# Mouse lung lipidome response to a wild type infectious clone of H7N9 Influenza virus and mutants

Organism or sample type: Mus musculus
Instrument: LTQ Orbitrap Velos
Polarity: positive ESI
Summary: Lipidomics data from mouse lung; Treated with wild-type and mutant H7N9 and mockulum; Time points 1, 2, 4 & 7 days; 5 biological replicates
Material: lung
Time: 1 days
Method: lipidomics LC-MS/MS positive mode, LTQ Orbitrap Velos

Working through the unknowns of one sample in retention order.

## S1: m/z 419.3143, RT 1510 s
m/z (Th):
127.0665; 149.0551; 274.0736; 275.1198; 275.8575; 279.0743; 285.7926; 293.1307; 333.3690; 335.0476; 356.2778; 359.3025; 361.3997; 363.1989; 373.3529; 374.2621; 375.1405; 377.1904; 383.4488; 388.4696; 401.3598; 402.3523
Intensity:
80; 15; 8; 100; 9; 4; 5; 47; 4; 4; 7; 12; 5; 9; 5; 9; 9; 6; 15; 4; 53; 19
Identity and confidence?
Best ion formula, uncertain: C26H43O4+. This scan alone may not settle the call. Much of the strong signal is not assigned to this ion.

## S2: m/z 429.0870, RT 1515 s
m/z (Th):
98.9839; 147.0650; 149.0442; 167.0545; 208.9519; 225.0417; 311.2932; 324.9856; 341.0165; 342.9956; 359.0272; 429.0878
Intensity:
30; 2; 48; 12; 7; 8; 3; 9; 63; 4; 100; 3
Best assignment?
Likely siloxane background ion.

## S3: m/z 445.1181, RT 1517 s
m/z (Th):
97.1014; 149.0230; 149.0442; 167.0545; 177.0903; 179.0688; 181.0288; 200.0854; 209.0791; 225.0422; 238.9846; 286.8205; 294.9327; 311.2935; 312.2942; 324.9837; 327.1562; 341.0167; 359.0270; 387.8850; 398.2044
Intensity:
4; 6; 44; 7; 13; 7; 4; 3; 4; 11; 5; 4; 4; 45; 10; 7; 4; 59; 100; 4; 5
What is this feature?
Likely siloxane background ion.

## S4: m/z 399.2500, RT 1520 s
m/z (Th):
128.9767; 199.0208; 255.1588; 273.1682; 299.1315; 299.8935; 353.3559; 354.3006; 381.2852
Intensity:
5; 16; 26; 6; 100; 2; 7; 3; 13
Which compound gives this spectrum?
The ion is C18H40O7P+. This scan alone may not settle the call. Much of the strong signal is not assigned to this ion.

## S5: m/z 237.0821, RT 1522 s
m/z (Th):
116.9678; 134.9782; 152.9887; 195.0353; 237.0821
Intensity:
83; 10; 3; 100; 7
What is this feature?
Likely calcium adduct ion: CaC8H21O3S+.

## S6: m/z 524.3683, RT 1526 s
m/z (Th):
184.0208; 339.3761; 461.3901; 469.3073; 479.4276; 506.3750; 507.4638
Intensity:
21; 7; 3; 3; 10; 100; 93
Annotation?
The ion is C26H55NO7P+. This scan alone may not settle the call. Much of the strong signal is not assigned to this ion.

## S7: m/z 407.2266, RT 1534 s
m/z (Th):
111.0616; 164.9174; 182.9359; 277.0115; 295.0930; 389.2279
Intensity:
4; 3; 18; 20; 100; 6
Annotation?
The ion is C20H39O4S2+. This scan alone may not settle the call. Much of the strong signal is not assigned to this ion.

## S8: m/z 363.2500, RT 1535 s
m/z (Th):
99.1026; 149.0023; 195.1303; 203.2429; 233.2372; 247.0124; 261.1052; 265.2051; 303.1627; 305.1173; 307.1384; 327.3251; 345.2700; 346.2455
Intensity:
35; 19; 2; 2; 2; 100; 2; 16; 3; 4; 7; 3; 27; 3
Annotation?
Best ion formula, uncertain: C22H35O4+. This scan alone may not settle the call. Much of the strong signal is not assigned to this ion.

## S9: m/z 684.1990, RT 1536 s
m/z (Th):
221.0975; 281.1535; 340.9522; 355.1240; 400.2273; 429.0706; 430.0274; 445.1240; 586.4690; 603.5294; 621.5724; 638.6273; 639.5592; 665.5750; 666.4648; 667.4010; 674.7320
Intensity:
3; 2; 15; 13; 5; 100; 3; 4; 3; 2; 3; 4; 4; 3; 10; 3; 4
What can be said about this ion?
Likely siloxane background ion. This scan alone may not settle the call.

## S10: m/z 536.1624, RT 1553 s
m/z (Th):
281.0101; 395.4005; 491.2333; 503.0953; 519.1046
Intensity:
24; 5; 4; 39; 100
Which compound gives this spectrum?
Likely siloxane background ion. This scan alone may not settle the call.

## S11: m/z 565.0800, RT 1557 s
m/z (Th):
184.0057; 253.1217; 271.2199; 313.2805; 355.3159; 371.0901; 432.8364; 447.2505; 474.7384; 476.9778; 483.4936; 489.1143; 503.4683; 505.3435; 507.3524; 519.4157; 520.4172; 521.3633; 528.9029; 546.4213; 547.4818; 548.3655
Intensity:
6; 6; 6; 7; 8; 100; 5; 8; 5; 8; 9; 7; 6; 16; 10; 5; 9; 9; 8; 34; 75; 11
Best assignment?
Tentatively dTDP-D-glucose, Cc1cn(C2CC(O)C(COP(=O)(O)OP(=O)(O)OC3OC(CO)C(O)C(O)C3O)O2)c(=O)[nH]c1=O or a related isomer (C16H26N2O16P2, [M+H]+).

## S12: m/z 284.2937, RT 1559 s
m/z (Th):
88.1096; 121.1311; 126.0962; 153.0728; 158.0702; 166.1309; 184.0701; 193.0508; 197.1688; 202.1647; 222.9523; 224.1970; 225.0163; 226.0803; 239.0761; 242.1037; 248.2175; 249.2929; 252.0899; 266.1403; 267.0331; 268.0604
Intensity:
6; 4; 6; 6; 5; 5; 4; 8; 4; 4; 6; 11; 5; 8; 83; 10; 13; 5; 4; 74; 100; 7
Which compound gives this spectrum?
Best ion formula, uncertain: C18H38NO+. Much of the strong signal is not assigned to this ion.

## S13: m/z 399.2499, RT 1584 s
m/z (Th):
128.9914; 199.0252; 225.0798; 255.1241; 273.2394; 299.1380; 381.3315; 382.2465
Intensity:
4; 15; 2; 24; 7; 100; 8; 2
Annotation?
The ion is C18H40O7P+. This scan alone may not settle the call. Much of the strong signal is not assigned to this ion.

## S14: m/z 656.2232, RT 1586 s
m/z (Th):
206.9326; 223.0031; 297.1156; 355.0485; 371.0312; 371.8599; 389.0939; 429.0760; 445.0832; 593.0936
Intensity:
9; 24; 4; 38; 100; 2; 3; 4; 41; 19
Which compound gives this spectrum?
Likely siloxane background ion. This scan alone may not settle the call.

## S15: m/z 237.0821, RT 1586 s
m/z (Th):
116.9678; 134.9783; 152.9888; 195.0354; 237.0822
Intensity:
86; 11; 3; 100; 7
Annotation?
Likely calcium adduct ion: CaC8H21O3S+.

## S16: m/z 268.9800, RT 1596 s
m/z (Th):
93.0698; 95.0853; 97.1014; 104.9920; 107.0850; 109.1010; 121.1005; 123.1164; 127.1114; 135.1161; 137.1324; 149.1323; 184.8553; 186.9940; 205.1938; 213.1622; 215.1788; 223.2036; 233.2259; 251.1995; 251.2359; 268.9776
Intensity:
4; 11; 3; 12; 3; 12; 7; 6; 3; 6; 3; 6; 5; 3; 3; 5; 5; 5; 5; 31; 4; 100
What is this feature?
No formula scored well. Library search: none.

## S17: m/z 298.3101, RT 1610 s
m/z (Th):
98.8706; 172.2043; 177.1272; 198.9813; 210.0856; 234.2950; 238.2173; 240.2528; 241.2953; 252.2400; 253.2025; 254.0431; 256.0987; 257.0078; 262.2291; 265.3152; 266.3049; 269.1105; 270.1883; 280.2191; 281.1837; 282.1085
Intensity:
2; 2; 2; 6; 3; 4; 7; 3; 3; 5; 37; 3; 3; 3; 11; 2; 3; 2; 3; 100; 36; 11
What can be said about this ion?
Best ion formula, uncertain: C19H40NO+. This scan alone may not settle the call. Much of the strong signal is not assigned to this ion.

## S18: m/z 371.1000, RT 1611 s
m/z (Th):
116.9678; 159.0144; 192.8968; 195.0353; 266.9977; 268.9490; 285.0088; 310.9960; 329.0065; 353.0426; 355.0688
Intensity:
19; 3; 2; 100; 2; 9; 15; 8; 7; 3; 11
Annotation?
Likely siloxane background ion. This scan alone may not settle the call.

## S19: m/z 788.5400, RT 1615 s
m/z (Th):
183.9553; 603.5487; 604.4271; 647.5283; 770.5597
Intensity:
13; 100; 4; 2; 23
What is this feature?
Best ion formula, uncertain: C42H79NO10P+.

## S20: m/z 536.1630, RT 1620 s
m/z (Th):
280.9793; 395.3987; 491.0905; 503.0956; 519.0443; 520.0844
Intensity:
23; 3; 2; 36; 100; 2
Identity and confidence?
Likely siloxane background ion. This scan alone may not settle the call.

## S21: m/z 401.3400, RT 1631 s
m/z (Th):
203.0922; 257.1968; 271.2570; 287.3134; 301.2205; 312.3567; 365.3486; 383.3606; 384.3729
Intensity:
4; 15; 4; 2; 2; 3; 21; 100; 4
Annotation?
The ion is C27H45O2+. This scan alone may not settle the call. Much of the strong signal is not assigned to this ion.

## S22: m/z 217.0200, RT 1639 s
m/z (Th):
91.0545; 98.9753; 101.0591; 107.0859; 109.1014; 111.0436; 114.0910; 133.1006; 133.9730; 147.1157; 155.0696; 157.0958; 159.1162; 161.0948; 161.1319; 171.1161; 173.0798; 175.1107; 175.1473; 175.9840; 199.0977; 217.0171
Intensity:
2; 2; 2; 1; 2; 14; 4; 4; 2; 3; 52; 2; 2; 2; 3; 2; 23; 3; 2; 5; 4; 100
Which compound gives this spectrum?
No formula scored well. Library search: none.
